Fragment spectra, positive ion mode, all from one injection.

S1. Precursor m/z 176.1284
(114.054,32) <C5H8NO2+ (loss of C3H10O)> | (114.091,100) <C6H12NO+ (loss of C2H6O2)> | (114.120,10) | (114.135,6) | (140.105,12) | (140.129,4) | (158.118,61) | (158.169,8) | (158.209,2) | (159.911,4)
Call: C8H18NO3+; most likely C8H17NO3 as [M+H]+. No structure assigned. This scan alone may not settle the call. Estimated probability 0.90. RT = 21 s

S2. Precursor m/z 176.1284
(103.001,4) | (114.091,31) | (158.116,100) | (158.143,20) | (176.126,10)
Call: Ion formula C8H18NO3+; adduct and structure open. This scan alone may not settle the call. RT = 22 s

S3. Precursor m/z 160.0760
(115.055,6) | (116.061,7) | (117.054,5) | (118.063,15) | (128.049,10) <C9H6N+ (loss of CH4O)> | (128.076,2) | (129.060,5) | (130.064,43) | (130.112,1) | (130.140,1) | (130.156,5) | (130.989,2) | (132.080,76) <C9H10N+ (loss of CO)> | (132.148,2) | (132.169,2) | (142.066,2) | (142.936,1) | (143.075,14) | (143.107,1) | (160.075,100) <precursor>
Call: Tentatively quinolin-4-ylmethanol, OCc1ccnc2ccccc12 (C10H9NO, [M+H]+). Likely class: Quinolines and derivatives. This scan alone may not settle the call. Estimated probability 0.55. RT = 27 s.
Structure candidates for C10H9NO [M+H]+, most likely first: quinolin-4-ylmethanol, OCc1ccnc2ccccc12 (55%); not listed (45%)

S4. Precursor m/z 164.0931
(105.033,37) <C5H3N3+•> | (107.035,100) <C4H3N4+ (loss of C3H7N)> | (107.057,15) | (119.034,14) <C5H3N4+ (loss of C2H7N)> | (120.042,58) <C5H4N4+•> | (120.074,6) | (121.052,61) | (122.061,65) | (122.094,4)
Call: Likely 6-dimethylaminopurine, CN(C)c1ncnc2nc[nH]c12 (C7H9N5, [M+H]+). Estimated probability 0.83. RT = 34 s.
Structure candidates for C7H9N5 [M+H]+, most likely first: 6-dimethylaminopurine, CN(C)c1ncnc2nc[nH]c12 (83%); not listed (17%)

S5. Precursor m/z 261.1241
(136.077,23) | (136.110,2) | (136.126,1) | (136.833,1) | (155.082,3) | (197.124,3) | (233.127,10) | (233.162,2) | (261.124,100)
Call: Ion formula C14H17N2O3+; adduct and structure open. This scan alone may not settle the call. RT = 88 s

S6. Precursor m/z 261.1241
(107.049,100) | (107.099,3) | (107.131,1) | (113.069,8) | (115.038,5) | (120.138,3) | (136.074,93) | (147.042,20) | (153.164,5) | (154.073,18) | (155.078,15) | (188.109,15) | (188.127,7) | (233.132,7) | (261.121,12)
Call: Ion formula C14H17N2O3+; adduct and structure open. This scan alone may not settle the call. Some main peaks are unassigned, so the spectrum may be mixed. RT = 88 s

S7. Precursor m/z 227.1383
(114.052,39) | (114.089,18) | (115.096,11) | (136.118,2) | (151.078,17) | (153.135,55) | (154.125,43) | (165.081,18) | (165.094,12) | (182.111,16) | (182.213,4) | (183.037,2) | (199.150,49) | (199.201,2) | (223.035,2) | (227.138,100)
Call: Tentative composition C11H19N2O3+. This scan alone may not settle the call. Some main peaks are unassigned, so the spectrum may be mixed. RT = 89 s

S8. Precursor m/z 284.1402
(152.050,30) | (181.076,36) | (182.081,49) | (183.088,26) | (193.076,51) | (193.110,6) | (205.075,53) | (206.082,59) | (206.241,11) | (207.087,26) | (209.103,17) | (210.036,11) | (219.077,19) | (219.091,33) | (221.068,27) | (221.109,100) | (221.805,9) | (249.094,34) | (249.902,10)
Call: C16H18N3O2+; most likely C16H17N3O2 as [M+H]+. No structure assigned. RT = 110 s

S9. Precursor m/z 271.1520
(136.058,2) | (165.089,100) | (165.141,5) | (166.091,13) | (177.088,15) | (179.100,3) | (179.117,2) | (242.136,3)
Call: No confident formula. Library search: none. RT = 118 s

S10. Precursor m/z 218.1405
(100.039,5) | (150.077,100) <C6H8N5+ (loss of C5H8)> | (150.116,4) | (159.112,5) | (162.076,48) | (207.236,3) | (218.141,61) <precursor>
Call: C11H16N5+; most likely C11H15N5 as [M+H]+. No structure assigned. This scan alone may not settle the call. Estimated probability 0.92. RT = 120 s.
Structure candidates for C11H15N5 [M+H]+, most likely first: 9-methyl-N-(3-methylbut-2-enyl)purin-6-amine, CC(C)=CCNc1ncnc2c1ncn2C (34%); CC(C)=CCNc1ncnc2c1cnn2C (16%); N-methyl-N-(3-methylbut-2-enyl)-7H-purin-6-amine, CC(C)=CCN(C)c1ncnc2nc[nH]c12 (3%); 7-methyl-N-(3-methylbut-2-enyl)purin-6-amine, CC(C)=CCNc1ncnc2ncn(C)c12 (3%); not listed (44%)

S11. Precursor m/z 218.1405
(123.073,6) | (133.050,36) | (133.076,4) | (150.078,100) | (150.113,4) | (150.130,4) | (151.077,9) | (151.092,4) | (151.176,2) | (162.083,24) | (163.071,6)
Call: Ion formula C11H16N5+; adduct and structure open. This scan alone may not settle the call. RT = 120 s

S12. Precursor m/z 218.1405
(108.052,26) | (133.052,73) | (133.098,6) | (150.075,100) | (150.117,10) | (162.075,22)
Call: Ion formula C11H16N5+; adduct and structure open. This scan alone may not settle the call. Some main peaks are unassigned, so the spectrum may be mixed. RT = 120 s

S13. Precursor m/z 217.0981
(100.037,19) | (100.073,2) | (118.068,20) | (118.091,3) | (130.064,100) <C9H8N+ (loss of C3H5NO2)> | (150.078,13) <C8H10N2O+•> | (157.076,77) <C10H9N2+ (loss of C2H4O2)> | (157.116,7) | (157.134,4) | (158.057,29) | (158.095,2) | (175.086,18) <C10H11N2O+ (loss of C2H2O)>
Call: Tentatively N-Acetyl-beta-oxotryptamine, CC(=O)NCC(=O)c1c[nH]c2ccccc12 (C12H12N2O2, [M+H]+). Estimated probability 0.70. RT = 122 s.
Structure candidates for C12H12N2O2 [M+H]+, most likely first: N-Acetyl-beta-oxotryptamine, CC(=O)NCC(=O)c1c[nH]c2ccccc12 (70%); N-[(1S)-1-(1H-indol-3-yl)-2-oxoethyl]acetamide, CC(=O)NC(C=O)c1c[nH]c2ccccc12 (4%); not listed (26%)

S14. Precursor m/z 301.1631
(109.050,16) | (136.057,36) | (136.090,3) | (163.071,100) | (163.100,6) | (164.075,28) | (164.127,2) | (164.150,8) <C5H18N5O+> | (165.084,20)
Call: C11H21N6O4+; most likely C11H20N6O4 as [M+H]+. No structure assigned. This scan alone may not settle the call. Estimated probability 0.81. RT = 124 s

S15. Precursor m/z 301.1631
(163.033,8) | (163.073,100) <C6H7N6+> | (163.149,1) | (165.052,11) | (165.089,26) <C6H9N6+> | (176.089,1) | (177.084,6) | (178.085,8) | (181.131,3) | (195.096,1) | (209.111,19) | (227.089,1)
Call: C11H21N6O4+; most likely C11H20N6O4 as [M+H]+. No structure assigned. Estimated probability 0.89. RT = 126 s.
Structure candidates, most likely first: COCNc1nc(N(CO)COC)nc(N(CO)COC)n1 as [M+H-H2O]+ (18%); COCNc1nc(NC(C)=O)nc(N(COC)COC)n1 as [M+H]+ (7%); COCN(CO)c1nc(NCO)nc(N(COC)COC)n1 as [M+H-H2O]+ (6%); COCNc1nc(N(C)COC)nc(N(C=O)COC)n1 as [M+H]+ (4%); not listed (65%)

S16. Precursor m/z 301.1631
(163.071,100) | (163.126,3) | (164.073,27) | (164.137,2) | (165.088,44) <C6H9N6+> | (172.908,3) | (177.086,33) <C6H13N2O4+> | (177.118,6)
Call: C11H21N6O4+; most likely C11H20N6O4 as [M+H]+. No structure assigned. This scan alone may not settle the call. Estimated probability 0.82. RT = 126 s

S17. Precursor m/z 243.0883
(101.038,19) <C8H5+> | (102.047,8) | (103.054,90) <C8H7+> | (103.102,2) | (116.048,28) <C8H6N+> | (118.065,30) <C8H8N+> | (120.081,8) | (128.046,38) <C4H6N3O2+> | (130.066,41) <C9H8N+> | (130.117,2) | (131.063,19) | (131.110,2) | (142.052,10) | (143.061,7) <C9H7N2+> | (145.079,75) | (145.141,2) | (157.059,22) | (157.073,16) | (170.046,13) <C10H6N2O+•> | (170.071,100) <C10H8N3+ (loss of C2H3NO2)> | (170.124,1) | (171.029,11) | (171.075,10) | (171.807,11) | (172.085,12) <C10H10N3+ (loss of C2HNO2)> | (172.141,2) | (173.082,6) <C9H9N4+ (loss of C3H2O2)> | (198.064,72)
Call: Tentatively lumichrome, Cc1cc2nc3[nH]c(=O)[nH]c(=O)c3nc2cc1C (C12H10N4O2, [M+H]+). Likely class: Pteridines and derivatives. Estimated probability 0.63. RT = 133 s.
Structure candidates for C12H10N4O2 [M+H]+, most likely first: lumichrome, Cc1cc2nc3[nH]c(=O)[nH]c(=O)c3nc2cc1C (63%); 8,9-dimethyl-1H-pyrimido[5,4-c]cinnoline-2,4-dione, Cc1cc2nnc3c(=O)[nH]c(=O)[nH]c3c2cc1C (8%); Cc1cc2nc3[nH]c(=O)c(=O)[nH]c3nc2cc1C (5%); 6,9-dimethyl-1H-benzo[g]pteridine-2,4-dione, Cc1ccc(C)c2nc3c(=O)[nH]c(=O)[nH]c3nc12 (5%); not listed (19%)

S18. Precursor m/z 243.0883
(103.051,17) | (172.090,37) | (172.132,4) | (182.073,4) | (197.144,6) | (198.066,100) <C11H8N3O+ (loss of CH3NO)> | (198.106,4) | (198.146,2) | (200.790,2) | (226.060,24) <C12H8N3O2+ (loss of NH3)> | (243.088,39) <precursor>
Call: lumichrome, Cc1cc2nc3[nH]c(=O)[nH]c(=O)c3nc2cc1C; C12H10N4O2, [M+H]+. No standard was run. Likely class: Pteridines and derivatives. This scan alone may not settle the call. Estimated probability 0.91. RT = 135 s.
Structure candidates for C12H10N4O2 [M+H]+, most likely first: lumichrome, Cc1cc2nc3[nH]c(=O)[nH]c(=O)c3nc2cc1C (91%); not listed (9%)

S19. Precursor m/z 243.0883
(103.023,21) | (103.055,68) <C8H7+> | (103.079,11) | (104.049,73) <C7H6N+> | (116.049,100) <C8H6N+> | (118.064,62) | (118.106,3) | (130.068,58) | (145.077,18) | (146.078,57) | (157.065,22) | (157.077,32) | (170.072,62) <C10H8N3+ (loss of C2H3NO2)> | (172.087,18) <C10H10N3+ (loss of C2HNO2)> | (198.065,66) <C11H8N3O+ (loss of CH3NO)> | (198.128,3) | (200.224,5)
Call: Tentatively lumichrome, Cc1cc2nc3[nH]c(=O)[nH]c(=O)c3nc2cc1C (C12H10N4O2, [M+H]+). Likely class: Pteridines and derivatives. Estimated probability 0.63. RT = 135 s.
Structure candidates for C12H10N4O2 [M+H]+, most likely first: lumichrome, Cc1cc2nc3[nH]c(=O)[nH]c(=O)c3nc2cc1C (63%); 8,9-dimethyl-1H-pyrimido[5,4-c]cinnoline-2,4-dione, Cc1cc2nnc3c(=O)[nH]c(=O)[nH]c3c2cc1C (8%); Cc1cc2nc3[nH]c(=O)c(=O)[nH]c3nc2cc1C (5%); 6,9-dimethyl-1H-benzo[g]pteridine-2,4-dione, Cc1ccc(C)c2nc3c(=O)[nH]c(=O)[nH]c3nc12 (5%); not listed (19%)

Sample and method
Species: Salinispora vitiensis
MS platform: 6520 Quadrupole Time-of-Flight LC/MS
Preparation in this study: Cultures grown in A1 medium, extracted with ethyl acetate at day 7 and 12; LC-MS on an Agilent 6520 Q-TOF, positive ionization.
Sample: strain: CNS_801; medium: A1 medium; time: day 12; extract: ethyl acetate; setting: isolation site: Fiji
Title: Salinispora chemotyping project
MassIVE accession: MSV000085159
